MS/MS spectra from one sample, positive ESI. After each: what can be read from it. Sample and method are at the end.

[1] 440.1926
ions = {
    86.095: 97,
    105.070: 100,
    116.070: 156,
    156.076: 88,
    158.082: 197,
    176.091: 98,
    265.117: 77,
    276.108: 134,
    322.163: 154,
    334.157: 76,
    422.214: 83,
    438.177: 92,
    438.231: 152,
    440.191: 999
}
Fragments with one fitting formula: 158.082 C7H12NO3+, 116.070 C5H10NO2+, 105.070 C8H9+, 86.095 C5H12N+. Elutes at 177 s.

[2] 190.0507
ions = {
    87.046: 10,
    116.050: (81, "C8H6N+ (loss of C2H2O3)"),
    143.105: 12,
    144.046: 197,
    145.037: 20,
    157.119: 10,
    162.055: (355, "C9H8NO2+ (loss of CO)"),
    163.057: 31,
    167.109: 9,
    169.055: 11,
    172.037: 67,
    173.040: 17,
    182.088: 10,
    190.051: (999, "precursor")
}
[M+H]+ of C10H7NO3; best candidate, uncertain: Kynurenic acid, O=C(O)c1cc(=O)c2ccccc2[nH]1. This scan alone may not settle the call. Estimated probability 0.52. Elutes at 178 s.
Possible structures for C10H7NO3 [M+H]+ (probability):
- Kynurenic acid, O=C(O)c1cc(=O)c2ccccc2[nH]1: 0.52
- 8-hydroxy-2-quinolinecarboxylic acid, O=C(O)c1ccc2cccc(O)c2n1: 0.10
- none of these: 0.38

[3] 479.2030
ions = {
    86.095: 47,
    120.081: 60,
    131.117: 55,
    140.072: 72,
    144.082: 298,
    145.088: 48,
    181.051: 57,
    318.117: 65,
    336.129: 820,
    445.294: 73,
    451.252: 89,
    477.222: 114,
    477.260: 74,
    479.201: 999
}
Fragments with one fitting formula: 144.082 C10H10N+, 140.072 C7H10NO2+, 120.081 C8H10N+. Elutes at 178 s.

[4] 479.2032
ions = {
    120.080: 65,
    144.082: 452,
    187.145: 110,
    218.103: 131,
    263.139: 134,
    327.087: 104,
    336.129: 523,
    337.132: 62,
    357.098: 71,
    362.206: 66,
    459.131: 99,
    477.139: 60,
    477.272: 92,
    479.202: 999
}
Tentative formulas, best first: C24H32KN4O4+ (79% of fragment height). Top candidate: [M+K]+ of C24H32N4O4. If C24H32KN4O4+: fragments: 362.206 C19H28N3O4+, 357.098 C15H18KN4O4+, 327.087 C14H16KN4O3+, 187.145 C9H19N2O2+, 144.082 C10H10N+, 120.080 C8H10N+. Elutes at 181 s.

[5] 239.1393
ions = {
    84.082: (142, "C5H10N+"),
    93.069: (74, "C7H9+"),
    110.074: 52,
    123.078: (83, "C3H11N2O3+"),
    124.079: 46,
    134.097: (943, "C9H12N+"),
    135.097: 80,
    147.123: 83,
    180.094: 48,
    193.120: 51,
    194.091: 47,
    197.129: (538, "C10H17N2O2+ (loss of C2H2O)"),
    221.127: 81,
    239.140: (999, "precursor")
}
Ion C12H19N2O3+, likely [M+H]+ of C12H18N2O3; structure open. Estimated probability 0.80. Elutes at 171 s.

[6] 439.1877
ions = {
    84.080: (68, "C5H10N+"),
    147.046: 95,
    201.056: (337, "C12H9O3+"),
    256.061: (255, "C14H10NO4+"),
    265.086: (147, "C17H13O3+"),
    273.146: (113, "C12H21N2O5+"),
    292.206: (73, "C21H26N+"),
    298.110: 77,
    323.092: (320, "C19H15O5+"),
    324.098: 78,
    422.156: 113,
    422.228: 68,
    437.240: 145,
    439.186: (999, "precursor")
}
Ion C24H27N2O6+, likely [M+H]+ of C24H26N2O6; structure open. This scan alone may not settle the call. Estimated probability 0.70. Elutes at 169 s.

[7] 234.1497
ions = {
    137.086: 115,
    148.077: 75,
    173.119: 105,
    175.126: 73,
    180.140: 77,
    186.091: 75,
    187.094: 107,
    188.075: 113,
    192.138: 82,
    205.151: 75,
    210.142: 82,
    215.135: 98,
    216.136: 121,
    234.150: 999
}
Ion formula probably C14H20NO2+. Elutes at 171 s.

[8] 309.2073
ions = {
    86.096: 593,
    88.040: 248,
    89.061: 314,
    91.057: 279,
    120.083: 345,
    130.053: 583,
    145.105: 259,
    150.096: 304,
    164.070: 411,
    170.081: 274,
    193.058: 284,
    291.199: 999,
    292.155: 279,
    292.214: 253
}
Fragments with one fitting formula: 89.061 C4H9O2+, 88.040 C3H6NO2+, 86.096 C5H12N+. Elutes at 177 s.

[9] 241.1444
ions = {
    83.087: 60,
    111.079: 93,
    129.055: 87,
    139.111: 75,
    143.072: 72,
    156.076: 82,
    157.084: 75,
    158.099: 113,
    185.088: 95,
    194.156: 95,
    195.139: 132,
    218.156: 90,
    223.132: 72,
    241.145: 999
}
Ion formula probably C13H21O4+. Elutes at 179 s.

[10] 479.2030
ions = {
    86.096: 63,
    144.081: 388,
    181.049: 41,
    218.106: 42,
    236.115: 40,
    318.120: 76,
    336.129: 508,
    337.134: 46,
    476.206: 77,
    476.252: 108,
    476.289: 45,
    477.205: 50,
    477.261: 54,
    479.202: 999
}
Fragments with one fitting formula: 144.081 C10H10N+, 86.096 C5H12N+. Elutes at 174 s.

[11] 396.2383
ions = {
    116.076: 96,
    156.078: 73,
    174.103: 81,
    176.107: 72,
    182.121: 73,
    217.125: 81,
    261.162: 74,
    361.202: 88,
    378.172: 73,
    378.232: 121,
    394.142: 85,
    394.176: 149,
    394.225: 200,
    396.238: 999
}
Precursor loses H2O + NH3 to 361.202. Elutes at 179 s.

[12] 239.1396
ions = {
    84.079: 27,
    130.090: 25,
    134.097: (555, "C9H12N+"),
    135.097: 33,
    164.071: 20,
    176.111: 33,
    193.090: 27,
    193.135: 26,
    197.130: (227, "C10H17N2O2+ (loss of C2H2O)"),
    198.139: 29,
    221.127: (24, "C12H17N2O2+ (loss of H2O)"),
    223.139: 22,
    232.127: 22,
    239.139: (999, "precursor")
}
Ion C12H19N2O3+, likely [M+H]+ of C12H18N2O3; structure open. This scan alone may not settle the call. Estimated probability 0.75. Elutes at 172 s.

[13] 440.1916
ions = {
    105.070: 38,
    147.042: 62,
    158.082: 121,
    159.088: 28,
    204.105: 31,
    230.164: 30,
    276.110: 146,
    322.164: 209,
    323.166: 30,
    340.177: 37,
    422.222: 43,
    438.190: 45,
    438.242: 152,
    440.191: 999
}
Fragments with one fitting formula: 105.070 C8H9+. Elutes at 174 s.

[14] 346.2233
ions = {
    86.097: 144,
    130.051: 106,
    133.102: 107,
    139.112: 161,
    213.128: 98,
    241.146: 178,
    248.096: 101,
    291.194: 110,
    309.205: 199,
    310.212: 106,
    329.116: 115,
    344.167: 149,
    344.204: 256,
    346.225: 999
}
Fragments with one fitting formula: 133.102 C10H13+, 86.097 C5H12N+. Elutes at 177 s.

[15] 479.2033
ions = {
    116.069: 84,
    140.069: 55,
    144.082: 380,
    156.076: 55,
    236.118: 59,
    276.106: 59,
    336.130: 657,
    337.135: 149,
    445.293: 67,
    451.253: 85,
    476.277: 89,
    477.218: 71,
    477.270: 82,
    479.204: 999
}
Fragments with one fitting formula: 144.082 C10H10N+. Elutes at 177 s.

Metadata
Sample origin: Mus musculus
Mass spectrometer: maXis
Preparation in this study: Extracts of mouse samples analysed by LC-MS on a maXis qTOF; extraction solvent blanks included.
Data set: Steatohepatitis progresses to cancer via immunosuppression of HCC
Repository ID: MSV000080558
